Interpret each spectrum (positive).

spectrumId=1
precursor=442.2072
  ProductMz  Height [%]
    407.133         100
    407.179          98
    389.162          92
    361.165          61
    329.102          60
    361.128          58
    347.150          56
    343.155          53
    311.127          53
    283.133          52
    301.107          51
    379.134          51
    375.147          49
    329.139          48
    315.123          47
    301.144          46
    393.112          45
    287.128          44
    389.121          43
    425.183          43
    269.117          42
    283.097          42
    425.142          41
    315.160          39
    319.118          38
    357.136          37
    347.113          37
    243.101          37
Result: The ion is C21H32NO9+. A better scan would help confirm this. Retention time: 5.3 min.

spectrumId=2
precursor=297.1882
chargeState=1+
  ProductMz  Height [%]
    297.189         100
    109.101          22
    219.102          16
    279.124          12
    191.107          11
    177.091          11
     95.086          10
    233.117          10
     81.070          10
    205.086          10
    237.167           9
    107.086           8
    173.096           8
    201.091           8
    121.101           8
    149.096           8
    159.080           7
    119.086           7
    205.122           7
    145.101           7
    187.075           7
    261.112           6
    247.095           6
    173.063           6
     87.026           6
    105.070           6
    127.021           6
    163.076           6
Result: Losses from the precursor: C2H4O2 to 237.167. Fragments with one fitting formula: 149.096 C10H13O+, 121.101 C9H13+, 119.086 C9H11+, 109.101 C8H13+, 107.086 C8H11+, 105.070 C8H9+, 95.086 C7H11+, 81.070 C6H9+. Retention time: 5.4 min.

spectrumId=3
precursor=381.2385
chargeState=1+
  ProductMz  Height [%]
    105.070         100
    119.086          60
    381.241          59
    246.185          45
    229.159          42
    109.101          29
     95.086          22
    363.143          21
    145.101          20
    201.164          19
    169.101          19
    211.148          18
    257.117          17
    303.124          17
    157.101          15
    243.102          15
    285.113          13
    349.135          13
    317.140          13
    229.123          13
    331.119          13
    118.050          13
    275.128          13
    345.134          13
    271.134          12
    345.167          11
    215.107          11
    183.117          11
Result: Ranked ion formulas (unconfirmed): C20H33N2O5+, score 0.18. Fragments with one fitting formula: 169.101 C13H13+, 157.101 C12H13+, 145.101 C11H13+, 119.086 C9H11+, 118.050 C4H8NO3+, 109.101 C8H13+, 105.070 C8H9+, 95.086 C7H11+. Retention time: 5.4 min.

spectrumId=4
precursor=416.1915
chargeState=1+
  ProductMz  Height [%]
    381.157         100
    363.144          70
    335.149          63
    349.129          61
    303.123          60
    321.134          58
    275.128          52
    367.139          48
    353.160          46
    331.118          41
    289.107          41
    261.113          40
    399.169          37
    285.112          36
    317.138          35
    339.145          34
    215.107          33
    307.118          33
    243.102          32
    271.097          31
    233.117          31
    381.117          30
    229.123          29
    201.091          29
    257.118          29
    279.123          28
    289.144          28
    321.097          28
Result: Likely formula C19H26O9 ([M+NH4]+, ion C19H30NO9+). (p = 0.96). Retention time: 5.4 min.
Peaks:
- 367.139 C18H23O8+ (loss of CH7NO)
- 363.144 C19H23O7+ (loss of 2 H2O + NH3)
- 353.160 C18H25O7+ (loss of CH5NO2)
- 349.129 C18H21O7+ (loss of CH9NO2)
- 339.145 C17H23O7+ (loss of C2H7NO2)
- 335.149 C18H23O6+ (loss of CH7NO3)
- 331.118 C18H19O6+ (loss of CH11NO3)
- 321.134 C17H21O6+ (loss of C2H9NO3)
- 321.097 C16H17O7+ (loss of C3H13NO2)
- 317.138 C18H21O5+ (loss of CH9NO4)
- 307.118 C16H19O6+ (loss of C3H11NO3)
- 303.123 C17H19O5+ (loss of C2H11NO4)
- 289.144 C17H21O4+ (loss of C2H9NO5)
- 289.107 C16H17O5+ (loss of C3H13NO4)
- 285.112 C17H17O4+ (loss of C2H13NO5)
- 279.123 C15H19O5+ (loss of C4H11NO4)
- 275.128 C16H19O4+ (loss of C3H11NO5)
- 271.097 C16H15O4+ (loss of C3H15NO5)
- 257.118 C16H17O3+ (loss of C3H13NO6)
- 233.117 C14H17O3+ (loss of C5H13NO6)
- 215.107 C14H15O2+
- 201.091 C13H13O2+

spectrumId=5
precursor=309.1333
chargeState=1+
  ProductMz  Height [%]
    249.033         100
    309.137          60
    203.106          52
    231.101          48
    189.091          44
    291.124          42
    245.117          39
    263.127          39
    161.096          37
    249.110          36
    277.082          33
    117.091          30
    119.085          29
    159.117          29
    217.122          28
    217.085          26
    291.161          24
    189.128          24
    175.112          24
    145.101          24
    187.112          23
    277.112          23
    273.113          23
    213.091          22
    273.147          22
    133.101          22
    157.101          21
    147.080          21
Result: Losses from the precursor: H2O to 291.124, 2 H2O to 273.113, CH2O2 to 263.127, CH2O2 + H2O to 245.117. Fragments with one fitting formula: 159.117 C12H15+, 157.101 C12H13+, 145.101 C11H13+, 133.101 C10H13+, 119.085 C9H11+, 117.091 C6H13O2+. Retention time: 5.4 min.

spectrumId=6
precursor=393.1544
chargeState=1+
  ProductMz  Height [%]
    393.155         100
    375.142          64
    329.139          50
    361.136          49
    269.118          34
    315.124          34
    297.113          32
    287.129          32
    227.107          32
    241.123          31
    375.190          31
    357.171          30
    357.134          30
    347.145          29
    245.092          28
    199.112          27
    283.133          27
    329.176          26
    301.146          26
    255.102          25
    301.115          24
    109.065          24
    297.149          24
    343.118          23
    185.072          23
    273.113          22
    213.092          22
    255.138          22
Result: The ion is C20H25O8+. (p = 0.96). Retention time: 5.5 min.
Peaks:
- 393.155 precursor
- 357.134 C20H21O6+ (loss of 2 H2O)
- 343.118 C19H19O6+ (loss of CH6O2)
- 329.139 C19H21O5+ (loss of CH2O2 + H2O)
- 297.149 C19H21O3+ (loss of CH4O5)
- 287.129 C17H19O4+ (loss of C3H6O4)
- 283.133 C18H19O3+ (loss of C2H6O5)
- 273.113 C16H17O4+ (loss of C4H8O4)
- 269.118 C17H17O3+ (loss of C3H8O5)
- 255.138 C17H19O2+ (loss of C3H6O6)
- 255.102 C16H15O3+ (loss of C4H10O5)
- 241.123 C16H17O2+ (loss of C4H8O6)
- 227.107 C15H15O2+ (loss of C5H10O6)
- 213.092 C14H13O2+ (loss of C6H12O6)
- 199.112 C14H15O+ (loss of C6H10O7)
- 109.065 C7H9O+

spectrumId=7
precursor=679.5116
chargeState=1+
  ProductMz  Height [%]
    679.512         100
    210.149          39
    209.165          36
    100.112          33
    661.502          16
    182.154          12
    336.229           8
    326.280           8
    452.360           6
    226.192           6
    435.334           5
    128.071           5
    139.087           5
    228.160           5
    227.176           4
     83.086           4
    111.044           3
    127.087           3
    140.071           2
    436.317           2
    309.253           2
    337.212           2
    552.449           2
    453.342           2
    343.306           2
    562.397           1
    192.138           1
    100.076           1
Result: Tentatively O=C1CCCCC(=O)NCCCCCCNC(=O)CCCCC(=O)NCCCCCCNC(=O)CCCCC(=O)NCCCCCCN1 or a related isomer (C36H66N6O6, [M+H]+). Class: Lactams. (p = 0.51). Retention time: 5.5 min.
Ranked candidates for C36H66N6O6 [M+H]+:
- O=C1CCCCC(=O)NCCCCCCNC(=O)CCCCC(=O)NCCCCCCNC(=O)CCCCC(=O)NCCCCCCN1: 0.35
- not listed: 0.65
Peaks:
- 679.512 precursor
- 661.502 C36H65N6O5+ (loss of H2O)
- 552.449 C30H58N5O4+ (loss of C6H9NO2)
- 453.342 C24H45N4O4+
- 452.360 C24H46N5O3+
- 436.317 C24H42N3O4+
- 435.334 C24H43N4O3+
- 343.306 C18H39N4O2+
- 337.212 C18H29N2O4+
- 336.229 C18H30N3O3+
- 326.280 C18H36N3O2+
- 309.253 C18H33N2O2+
- 228.160 C12H22NO3+
- 227.176 C12H23N2O2+
- 226.192 C12H24N3O+
- 210.149 C12H20NO2+
- 209.165 C12H21N2O+
- 182.154 C11H20NO+
- 140.071 C7H10NO2+
- 139.087 C7H11N2O+
- 128.071 C6H10NO2+
- 127.087 C6H11N2O+
- 111.044 C6H7O2+
- 100.112 C6H14N+
- 83.086 C6H11+

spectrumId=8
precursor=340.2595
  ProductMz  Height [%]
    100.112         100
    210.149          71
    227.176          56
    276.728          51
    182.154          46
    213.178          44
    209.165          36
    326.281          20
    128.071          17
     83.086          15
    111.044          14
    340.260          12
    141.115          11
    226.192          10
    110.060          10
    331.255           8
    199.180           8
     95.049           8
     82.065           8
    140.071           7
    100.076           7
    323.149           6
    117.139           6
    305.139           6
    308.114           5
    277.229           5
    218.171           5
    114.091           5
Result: Best ion formula, uncertain: C18H34N3O3+. (p = 0.50). Retention time: 5.5 min.
Peaks:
- 340.260 precursor
- 227.176 C12H23N2O2+ (loss of C6H11NO)
- 226.192 C12H24N3O+ (loss of C6H10O2)
- 210.149 C12H20NO2+ (loss of C6H14N2O)
- 209.165 C12H21N2O+ (loss of C6H13NO2)
- 199.180 C11H23N2O+ (loss of C7H11NO2)
- 182.154 C11H20NO+ (loss of C7H14N2O2)
- 140.071 C7H10NO2+
- 128.071 C6H10NO2+
- 117.139 C6H17N2+
- 114.091 C6H12NO+
- 111.044 C6H7O2+
- 110.060 C6H8NO+
- 100.112 C6H14N+
- 100.076 C5H10NO+
- 95.049 C6H7O+
- 83.086 C6H11+
- 82.065 C5H8N+

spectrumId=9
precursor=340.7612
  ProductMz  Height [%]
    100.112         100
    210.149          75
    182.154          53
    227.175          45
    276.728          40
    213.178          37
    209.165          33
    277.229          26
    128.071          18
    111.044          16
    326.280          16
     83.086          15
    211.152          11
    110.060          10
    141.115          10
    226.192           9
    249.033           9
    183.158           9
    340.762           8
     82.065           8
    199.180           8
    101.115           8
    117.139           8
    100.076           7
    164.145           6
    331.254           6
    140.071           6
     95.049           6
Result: Fragments with one fitting formula: 140.071 C7H10NO2+, 128.071 C6H10NO2+, 117.139 C6H17N2+, 111.044 C6H7O2+, 110.060 C6H8NO+, 100.112 C6H14N+, 100.076 C5H10NO+, 95.049 C6H7O+, 83.086 C6H11+, 82.065 C5H8N+. Retention time: 5.5 min.

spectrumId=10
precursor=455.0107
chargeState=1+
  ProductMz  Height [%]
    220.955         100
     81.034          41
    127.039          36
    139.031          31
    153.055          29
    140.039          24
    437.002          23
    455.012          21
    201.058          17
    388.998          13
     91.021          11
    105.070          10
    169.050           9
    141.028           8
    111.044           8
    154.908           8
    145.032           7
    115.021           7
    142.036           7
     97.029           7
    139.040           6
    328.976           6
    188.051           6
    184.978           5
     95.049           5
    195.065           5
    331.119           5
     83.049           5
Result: Losses from the precursor: H2O to 437.002. Fragments with one fitting formula: 153.055 C8H9O3+, 139.040 C7H7O3+, 127.039 C6H7O3+, 111.044 C6H7O2+, 105.070 C8H9+, 97.029 C5H5O2+, 95.049 C6H7O+, 81.034 C5H5O+. Retention time: 5.5 min.

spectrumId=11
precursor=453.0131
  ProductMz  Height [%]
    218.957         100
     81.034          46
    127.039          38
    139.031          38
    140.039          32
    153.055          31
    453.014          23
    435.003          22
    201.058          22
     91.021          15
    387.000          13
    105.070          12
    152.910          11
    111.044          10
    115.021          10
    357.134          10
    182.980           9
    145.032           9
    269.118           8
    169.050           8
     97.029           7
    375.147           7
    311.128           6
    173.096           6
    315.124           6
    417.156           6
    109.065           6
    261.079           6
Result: Losses from the precursor: H2O to 435.003. Fragments with one fitting formula: 153.055 C8H9O3+, 127.039 C6H7O3+, 111.044 C6H7O2+, 109.065 C7H9O+, 105.070 C8H9+, 97.029 C5H5O2+, 81.034 C5H5O+. Retention time: 5.5 min.

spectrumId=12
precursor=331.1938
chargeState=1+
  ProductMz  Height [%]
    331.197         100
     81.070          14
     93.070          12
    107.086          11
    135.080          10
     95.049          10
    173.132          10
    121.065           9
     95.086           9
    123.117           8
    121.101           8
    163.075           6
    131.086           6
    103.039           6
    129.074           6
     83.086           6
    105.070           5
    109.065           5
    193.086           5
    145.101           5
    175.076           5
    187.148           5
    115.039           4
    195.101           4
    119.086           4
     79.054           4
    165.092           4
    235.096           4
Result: Ranked ion formulas (unconfirmed): C17H31O4S+, score 0.45. Fragments with one fitting formula: 173.132 C13H17+, 145.101 C11H13+, 131.086 C10H11+, 123.117 C9H15+, 121.101 C9H13+, 121.065 C8H9O+, 119.086 C9H11+, 115.039 C5H7O3+, 109.065 C7H9O+, 107.086 C8H11+, 105.070 C8H9+, 103.039 C4H7O3+, 95.086 C7H11+, 95.049 C6H7O+, 93.070 C7H9+, 83.086 C6H11+, 81.070 C6H9+, 79.054 C6H7+. Retention time: 5.5 min.

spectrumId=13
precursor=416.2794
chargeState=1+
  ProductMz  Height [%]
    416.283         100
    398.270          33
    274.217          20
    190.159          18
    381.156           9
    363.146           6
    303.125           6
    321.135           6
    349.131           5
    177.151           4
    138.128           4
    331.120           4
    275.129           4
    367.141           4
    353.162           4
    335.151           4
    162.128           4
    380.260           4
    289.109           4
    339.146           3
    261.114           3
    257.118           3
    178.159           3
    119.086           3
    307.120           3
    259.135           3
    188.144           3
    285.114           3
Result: Ranked ion formulas (unconfirmed): C25H38NO4+, score 0.88. The first would be C25H37NO4 as [M+H]+. Under C25H38NO4+: fragment formulas: 398.270 C25H36NO3+, 274.217 C18H28NO+, 257.118 C16H17O3+, 190.159 C13H20N+, 188.144 C13H18N+, 178.159 C12H20N+, 162.128 C11H16N+, 138.128 C9H16N+, 119.086 C9H11+. Losses from the precursor: H2O to 398.270. Retention time: 5.5 min.

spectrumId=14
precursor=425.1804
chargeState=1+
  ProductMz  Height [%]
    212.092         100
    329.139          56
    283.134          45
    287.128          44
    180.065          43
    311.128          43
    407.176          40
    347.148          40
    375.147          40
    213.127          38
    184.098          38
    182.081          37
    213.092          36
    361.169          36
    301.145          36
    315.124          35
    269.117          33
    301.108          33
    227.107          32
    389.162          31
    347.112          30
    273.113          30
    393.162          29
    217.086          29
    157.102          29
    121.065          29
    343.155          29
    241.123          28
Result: Likely formula C21H28O9 ([M+H]+, ion C21H29O9+). (p = 0.93). Retention time: 5.5 min.
Peaks:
- 347.148 C19H23O6+ (loss of C2H6O3)
- 347.112 C18H19O7+ (loss of C3H10O2)
- 343.155 C20H23O5+ (loss of CH6O4)
- 329.139 C19H21O5+ (loss of C2H8O4)
- 315.124 C18H19O5+ (loss of C3H10O4)
- 311.128 C19H19O4+ (loss of C2H10O5)
- 287.128 C17H19O4+ (loss of C4H10O5)
- 283.134 C18H19O3+ (loss of C3H10O6)
- 273.113 C16H17O4+ (loss of C5H12O5)
- 241.123 C16H17O2+ (loss of C5H12O7)
- 227.107 C15H15O2+ (loss of C6H14O7)
- 217.086 C13H13O3+
- 213.127 C15H17O+
- 213.092 C14H13O2+
- 157.102 C12H13+
- 121.065 C8H9O+

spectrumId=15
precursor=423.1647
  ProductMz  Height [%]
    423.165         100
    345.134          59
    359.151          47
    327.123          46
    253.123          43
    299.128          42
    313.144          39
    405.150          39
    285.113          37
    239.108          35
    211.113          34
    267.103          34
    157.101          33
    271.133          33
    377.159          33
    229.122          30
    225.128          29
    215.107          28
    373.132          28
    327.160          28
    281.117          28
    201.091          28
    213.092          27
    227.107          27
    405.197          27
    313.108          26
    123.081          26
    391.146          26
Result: Likely formula C21H26O9 ([M+H]+, ion C21H27O9+). (p = 0.85). Retention time: 5.6 min.
Peaks:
- 423.165 precursor
- 377.159 C20H25O7+ (loss of CH2O2)
- 345.134 C19H21O6+ (loss of C2H6O3)
- 327.160 C20H23O4+ (loss of CH4O5)
- 327.123 C19H19O5+ (loss of C2H8O4)
- 313.144 C19H21O4+ (loss of C2H6O5)
- 313.108 C18H17O5+ (loss of C3H10O4)
- 299.128 C18H19O4+ (loss of C3H8O5)
- 285.113 C17H17O4+ (loss of C4H10O5)
- 281.117 C18H17O3+ (loss of C3H10O6)
- 271.133 C17H19O3+ (loss of C4H8O6)
- 253.123 C17H17O2+ (loss of C4H10O7)
- 239.108 C16H15O2+ (loss of C5H12O7)
- 229.122 C15H17O2+ (loss of C6H10O7)
- 227.107 C15H15O2+ (loss of C6H12O7)
- 225.128 C16H17O+ (loss of C5H10O8)
- 215.107 C14H15O2+
- 213.092 C14H13O2+
- 211.113 C15H15O+
- 201.091 C13H13O2+
- 157.101 C12H13+
- 123.081 C8H11O+

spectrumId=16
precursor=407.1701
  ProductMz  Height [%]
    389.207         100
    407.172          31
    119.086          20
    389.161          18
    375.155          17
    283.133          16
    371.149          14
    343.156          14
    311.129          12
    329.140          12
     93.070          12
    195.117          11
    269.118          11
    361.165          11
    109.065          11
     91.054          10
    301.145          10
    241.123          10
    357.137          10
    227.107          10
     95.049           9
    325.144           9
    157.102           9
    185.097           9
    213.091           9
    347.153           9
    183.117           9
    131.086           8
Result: Likely formula C21H26O8 ([M+H]+, ion C21H27O8+). (p = 0.83). Retention time: 5.6 min.
Peaks:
- 407.172 precursor
- 389.161 C21H25O7+ (loss of H2O)
- 371.149 C21H23O6+ (loss of 2 H2O)
- 361.165 C20H25O6+ (loss of CH2O2)
- 325.144 C20H21O4+ (loss of CH6O4)
- 311.129 C19H19O4+ (loss of C2H8O4)
- 283.133 C18H19O3+ (loss of C3H8O5)
- 269.118 C17H17O3+ (loss of C4H10O5)
- 241.123 C16H17O2+ (loss of C5H10O6)
- 227.107 C15H15O2+ (loss of C6H12O6)
- 213.091 C14H13O2+ (loss of C7H14O6)
- 195.117 C15H15+
- 185.097 C13H13O+
- 183.117 C14H15+
- 157.102 C12H13+
- 131.086 C10H11+
- 119.086 C9H11+
- 109.065 C7H9O+
- 95.049 C6H7O+
- 93.070 C7H9+
- 91.054 C7H7+

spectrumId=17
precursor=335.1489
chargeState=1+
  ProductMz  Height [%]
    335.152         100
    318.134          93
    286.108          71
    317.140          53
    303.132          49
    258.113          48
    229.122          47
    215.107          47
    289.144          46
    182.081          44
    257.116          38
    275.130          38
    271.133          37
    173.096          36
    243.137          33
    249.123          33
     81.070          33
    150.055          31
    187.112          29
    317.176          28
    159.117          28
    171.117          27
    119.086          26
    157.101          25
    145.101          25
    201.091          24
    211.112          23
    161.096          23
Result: Losses from the precursor: H2O to 317.140, CH2O2 to 289.144, CH2O2 + H2O to 271.133, C6H10O5 to 173.096. Fragments with one fitting formula: 171.117 C13H15+, 159.117 C12H15+, 157.101 C12H13+, 145.101 C11H13+, 119.086 C9H11+, 81.070 C6H9+. Retention time: 5.6 min.

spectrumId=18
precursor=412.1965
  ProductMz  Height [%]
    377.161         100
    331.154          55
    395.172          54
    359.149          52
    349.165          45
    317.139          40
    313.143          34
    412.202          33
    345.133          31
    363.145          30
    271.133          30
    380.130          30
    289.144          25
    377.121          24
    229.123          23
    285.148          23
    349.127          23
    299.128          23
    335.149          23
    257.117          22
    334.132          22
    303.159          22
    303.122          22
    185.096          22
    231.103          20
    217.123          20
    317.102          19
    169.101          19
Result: Likely formula C20H26O8 ([M+NH4]+, ion C20H30NO8+). (p = 0.95). Retention time: 5.7 min.
Peaks:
- 412.202 precursor
- 363.145 C19H23O7+ (loss of CH7NO)
- 359.149 C20H23O6+ (loss of 2 H2O + NH3)
- 349.165 C19H25O6+ (loss of CH5NO2)
- 349.127 C18H21O7+ (loss of C2H9NO)
- 345.133 C19H21O6+ (loss of CH9NO2)
- 335.149 C18H23O6+ (loss of C2H7NO2)
- 331.154 C19H23O5+ (loss of CH7NO3)
- 317.139 C18H21O5+ (loss of C2H9NO3)
- 317.102 C17H17O6+ (loss of C3H13NO2)
- 313.143 C19H21O4+ (loss of CH9NO4)
- 303.159 C18H23O4+ (loss of C2H7NO4)
- 303.122 C17H19O5+ (loss of C3H11NO3)
- 299.128 C18H19O4+ (loss of C2H11NO4)
- 289.144 C17H21O4+ (loss of C3H9NO4)
- 285.148 C18H21O3+ (loss of C2H9NO5)
- 271.133 C17H19O3+ (loss of C3H11NO5)
- 231.103 C14H15O3+ (loss of C6H15NO5)
- 229.123 C15H17O2+ (loss of C5H13NO6)
- 217.123 C14H17O2+ (loss of C6H13NO6)
- 185.096 C13H13O+
- 169.101 C13H13+

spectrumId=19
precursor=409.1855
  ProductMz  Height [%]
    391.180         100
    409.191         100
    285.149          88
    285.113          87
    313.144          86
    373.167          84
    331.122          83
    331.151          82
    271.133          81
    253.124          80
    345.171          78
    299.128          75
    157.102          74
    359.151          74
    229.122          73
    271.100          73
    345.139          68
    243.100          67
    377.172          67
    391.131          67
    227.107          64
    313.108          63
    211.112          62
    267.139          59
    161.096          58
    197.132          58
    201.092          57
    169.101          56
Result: Best ion formula, uncertain: C21H29O8+. (p = 0.81). Retention time: 5.7 min.
Peaks:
- 345.171 C20H25O5+ (loss of CH2O2 + H2O)
- 313.144 C19H21O4+ (loss of C2H8O4)
- 313.108 C18H17O5+ (loss of C3H12O3)
- 299.128 C18H19O4+ (loss of C3H10O4)
- 285.149 C18H21O3+ (loss of C3H8O5)
- 271.133 C17H19O3+ (loss of C4H10O5)
- 229.122 C15H17O2+ (loss of C6H12O6)
- 227.107 C15H15O2+ (loss of C6H14O6)
- 211.112 C15H15O+ (loss of C6H14O7)
- 201.092 C13H13O2+
- 197.132 C15H17+
- 169.101 C13H13+
- 161.096 C11H13O+
- 157.102 C12H13+

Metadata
Source given for the study: environmental samples
Mass spectrometer: Q Exactive
Preparation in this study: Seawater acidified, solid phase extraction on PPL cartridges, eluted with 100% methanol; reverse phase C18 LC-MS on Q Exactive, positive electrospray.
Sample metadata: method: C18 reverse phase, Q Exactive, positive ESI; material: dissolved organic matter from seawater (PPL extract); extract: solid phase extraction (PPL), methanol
Data set: Lab ETNP 2017 and 2018
Keywords: DOM, marine metabolomes
